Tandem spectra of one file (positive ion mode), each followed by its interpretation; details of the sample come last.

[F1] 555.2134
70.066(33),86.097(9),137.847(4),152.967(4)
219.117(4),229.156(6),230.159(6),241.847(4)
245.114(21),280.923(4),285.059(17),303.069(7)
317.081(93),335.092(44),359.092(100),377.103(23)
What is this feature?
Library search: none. Formula candidates: C24H35N4O9S+, score 0.10. RT 312 s.

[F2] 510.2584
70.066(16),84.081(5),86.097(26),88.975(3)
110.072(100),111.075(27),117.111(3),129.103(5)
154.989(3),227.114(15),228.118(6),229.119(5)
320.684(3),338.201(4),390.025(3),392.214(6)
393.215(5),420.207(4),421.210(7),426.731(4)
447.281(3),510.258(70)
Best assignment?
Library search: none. No formula scored well. Low-mass fragments fit 110.072 C5H8N3+, 86.097 C5H12N+, 84.081 C5H10N+. Commonly read as 110.072 (histidine immonium), 86.097 (leucine or isoleucine immonium), though other structures fit. RT 316 s.

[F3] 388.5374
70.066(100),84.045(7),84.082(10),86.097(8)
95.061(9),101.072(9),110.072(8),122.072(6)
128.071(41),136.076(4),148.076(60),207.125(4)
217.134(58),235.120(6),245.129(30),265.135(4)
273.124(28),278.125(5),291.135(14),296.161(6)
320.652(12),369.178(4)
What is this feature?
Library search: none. No formula scored well. Low-mass fragments fit 128.071 C6H10NO2+, 122.072 C6H8N3+, 110.072 C5H8N3+, 101.072 C4H9N2O+, 95.061 C5H7N2+, 86.097 C5H12N+, 84.082 C5H10N+, 84.045 C4H6NO+. RT 320 s.

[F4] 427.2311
70.066(46) <C4H8N+>,72.082(11) <C4H10N+>,84.081(4),86.097(6) <C5H12N+>
110.072(4),112.088(3),114.103(3),126.056(3)
129.103(3),175.120(30) <C6H15N4O2+>,207.113(59) <C11H15N2O2+>,215.140(4)
224.140(3),225.124(10) <C11H17N2O3+>,235.108(31) <C12H15N2O3+>,235.229(3)
252.135(24) <C12H18N3O3+>,304.167(3),350.172(16) <C17H24N3O5+ loss of CH7N3O>,391.211(10) <C18H27N6O4+ loss of 2 H2O>
409.221(100) <C18H29N6O5+ loss of H2O>,427.230(57) <C18H31N6O6+ precursor>
Identity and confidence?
Tentative composition C18H31N6O6+. RT 322 s.

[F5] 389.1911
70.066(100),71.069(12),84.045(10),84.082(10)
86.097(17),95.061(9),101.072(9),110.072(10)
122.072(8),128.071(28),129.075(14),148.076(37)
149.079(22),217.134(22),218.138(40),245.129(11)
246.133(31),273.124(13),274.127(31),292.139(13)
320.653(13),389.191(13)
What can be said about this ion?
Tentative composition C20H26N3O5+. What was isolated is the M+1 isotope of that ion. RT 324 s.

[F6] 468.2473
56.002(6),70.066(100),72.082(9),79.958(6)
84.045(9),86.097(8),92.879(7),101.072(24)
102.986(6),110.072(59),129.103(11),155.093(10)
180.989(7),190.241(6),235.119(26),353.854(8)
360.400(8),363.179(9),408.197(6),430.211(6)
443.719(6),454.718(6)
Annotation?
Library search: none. No formula scored well. Low-mass fragments fit 155.093 C6H11N4O+, 129.103 C6H13N2O+, 110.072 C5H8N3+, 101.072 C4H9N2O+, 86.097 C5H12N+, 84.045 C4H6NO+. Commonly read as 110.072 (histidine immonium), though other structures fit. RT 339 s.

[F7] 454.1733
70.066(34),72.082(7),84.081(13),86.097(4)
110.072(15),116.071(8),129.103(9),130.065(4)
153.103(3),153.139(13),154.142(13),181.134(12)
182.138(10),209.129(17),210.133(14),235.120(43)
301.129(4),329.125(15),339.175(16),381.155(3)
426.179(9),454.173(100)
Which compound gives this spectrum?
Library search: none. No formula scored well. Losses from the precursor: CO to 426.179. Low-mass fragments fit 153.139 C9H17N2+, 153.103 C8H13N2O+, 130.065 C9H8N+, 129.103 C6H13N2O+, 116.071 C5H10NO2+, 110.072 C5H8N3+, 86.097 C5H12N+, 84.081 C5H10N+, 72.082 C4H10N+. Commonly read as 110.072 (histidine immonium), 84.081 (lysine or pipecolate immonium), though other structures fit. RT 341 s.

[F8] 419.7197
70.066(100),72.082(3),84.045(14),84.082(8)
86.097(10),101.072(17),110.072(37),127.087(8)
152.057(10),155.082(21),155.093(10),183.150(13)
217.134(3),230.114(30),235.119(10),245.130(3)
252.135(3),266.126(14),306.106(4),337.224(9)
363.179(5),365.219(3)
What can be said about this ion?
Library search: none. No formula scored well. Low-mass fragments fit 155.093 C6H11N4O+, 155.082 C7H11N2O2+, 127.087 C6H11N2O+, 110.072 C5H8N3+, 101.072 C4H9N2O+, 86.097 C5H12N+, 84.082 C5H10N+, 84.045 C4H6NO+. Commonly read as 110.072 (histidine immonium), though other structures fit. RT 347 s.

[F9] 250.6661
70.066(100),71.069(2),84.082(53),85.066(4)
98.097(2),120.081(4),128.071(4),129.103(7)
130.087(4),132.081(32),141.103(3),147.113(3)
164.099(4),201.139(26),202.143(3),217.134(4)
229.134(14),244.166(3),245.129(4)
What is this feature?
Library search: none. No formula scored well. RT 353 s.

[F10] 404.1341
70.066(64) <C4H8N+>,71.069(11),84.082(44) <C5H10N+>,85.085(11)
97.029(10) <C5H5O2+>,98.097(16) <C6H12N+>,98.985(8) <H4O4P+>,113.108(7) <C6H13N2+>
120.081(12) <C8H10N+>,128.071(10) <C6H10NO2+>,132.081(7) <C9H10N+>,134.097(8) <C9H12N+>
136.062(100) <C5H6N5+>,142.087(12),159.113(13) <C7H15N2O2+>,164.995(7) <C4H6O5P+>
213.016(13),218.137(8),246.133(9),256.166(24) <C12H22N3O3+>
257.170(37),404.134(7) <C14H23N5O7P+ precursor>
Annotation?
[M+H]+ of C14H22N5O7P; a weak lead is B-Factor, CCCCOP(=O)(O)OC1C(CO)OC(n2cnc3c(N)ncnc32)C1O or something close to it. RT 355 s.
Structure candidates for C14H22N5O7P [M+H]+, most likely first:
- B-Factor, CCCCOP(=O)(O)OC1C(CO)OC(n2cnc3c(N)ncnc32)C1O 22%
- other 78%

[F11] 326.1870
70.066(100) <C4H8N+>,72.082(7) <C4H10N+>,82.066(54) <C5H8N+>,84.082(40) <C5H10N+>
86.097(28) <C5H12N+>,110.072(5) <C5H8N3+>,112.076(4) <C6H10NO+>,116.071(4)
120.081(5) <C8H10N+>,129.103(8) <C6H13N2O+>,132.081(66) <C9H10N+>,151.123(7) <C9H15N2+>
153.139(4) <C9H17N2+>,179.119(6) <C10H15N2O+>,183.150(14) <C10H19N2O+>,201.139(50) <C13H17N2+>
229.134(43) <C14H17N2O+ loss of C5H7NO>,229.155(6),244.130(5),257.129(14) <C15H17N2O2+ loss of C4H7N>
298.192(22) <C18H24N3O+ loss of CO>,326.189(24) <C19H24N3O2+ precursor>
Identity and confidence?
Likely formula C19H23N3O2 ([M+H]+, ion C19H24N3O2+). RT 368 s.

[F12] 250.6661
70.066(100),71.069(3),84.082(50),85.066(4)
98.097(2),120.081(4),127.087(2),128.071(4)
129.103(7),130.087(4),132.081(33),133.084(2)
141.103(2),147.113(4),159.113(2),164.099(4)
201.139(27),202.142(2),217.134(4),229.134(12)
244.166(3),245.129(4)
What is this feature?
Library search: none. No formula scored well. RT 377 s.

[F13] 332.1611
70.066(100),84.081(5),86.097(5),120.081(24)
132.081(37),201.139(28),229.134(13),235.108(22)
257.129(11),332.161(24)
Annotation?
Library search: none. No formula scored well. Losses from the precursor: C2H5NO2 to 257.129. Low-mass fragments fit 132.081 C9H10N+, 120.081 C8H10N+. Commonly read as 120.081 (phenylalanine immonium), though other structures fit. RT 378 s.

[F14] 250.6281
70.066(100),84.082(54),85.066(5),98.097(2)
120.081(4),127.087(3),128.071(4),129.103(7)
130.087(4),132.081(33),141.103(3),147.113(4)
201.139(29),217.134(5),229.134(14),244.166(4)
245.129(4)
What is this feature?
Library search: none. No formula scored well. RT 384 s.

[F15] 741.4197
70.066(83) <C4H8N+>,72.082(7) <C4H10N+>,86.097(11) <C5H12N+>,150.992(7)
155.082(62) <C7H11N2O2+>,169.134(12) <C9H17N2O+>,183.150(13) <C10H19N2O+>,187.071(7) <C7H11N2O4+>
197.128(11) <C10H17N2O2+>,230.114(33) <C9H16N3O4+>,284.125(100) <C12H18N3O5+>,337.224(11)
369.214(31),383.193(44),397.208(36),468.282(28)
496.278(30),512.287(12) <C26H42NO9+>,595.348(10),711.831(6)
724.388(7) <C33H54N7O11+ loss of NH3>,741.414(60) <C33H57N8O11+ precursor>
Identity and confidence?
Tentative composition C33H57N8O11+. RT 387 s.

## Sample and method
Sample origin: Bacillus simplex
MS platform: Q Exactive
Preparation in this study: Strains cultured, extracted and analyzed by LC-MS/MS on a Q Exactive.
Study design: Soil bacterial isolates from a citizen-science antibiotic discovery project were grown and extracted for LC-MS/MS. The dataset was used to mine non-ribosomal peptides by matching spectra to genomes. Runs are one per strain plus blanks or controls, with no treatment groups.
Strain: TAGEM15-70-B13
Project: Tiny Earth JGI strains Batch 1
